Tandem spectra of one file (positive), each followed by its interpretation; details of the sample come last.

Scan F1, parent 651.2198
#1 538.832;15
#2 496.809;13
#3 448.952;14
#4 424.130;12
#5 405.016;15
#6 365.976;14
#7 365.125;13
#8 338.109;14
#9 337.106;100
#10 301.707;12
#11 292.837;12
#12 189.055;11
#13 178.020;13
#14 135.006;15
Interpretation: Best ion formula, uncertain: C36H36NaO10+. It comes off at 195 s.

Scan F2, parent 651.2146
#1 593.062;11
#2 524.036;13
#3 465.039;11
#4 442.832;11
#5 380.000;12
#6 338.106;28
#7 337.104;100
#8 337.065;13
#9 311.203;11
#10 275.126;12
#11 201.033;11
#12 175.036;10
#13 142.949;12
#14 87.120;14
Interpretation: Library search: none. Ranked ion formulas (unconfirmed): C31H36N2NaO12+ 0.08. It comes off at 197 s.

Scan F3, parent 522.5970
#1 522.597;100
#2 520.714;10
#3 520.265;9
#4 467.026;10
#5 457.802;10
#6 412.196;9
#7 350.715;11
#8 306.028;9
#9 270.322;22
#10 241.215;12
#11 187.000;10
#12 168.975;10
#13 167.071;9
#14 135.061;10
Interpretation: Best ion formula, uncertain: C36H76N+. It comes off at 491 s.

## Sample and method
MS platform: maXis
Study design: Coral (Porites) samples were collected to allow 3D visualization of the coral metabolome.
Run type: blank
Study: 3D Coral Metabolomics
MassIVE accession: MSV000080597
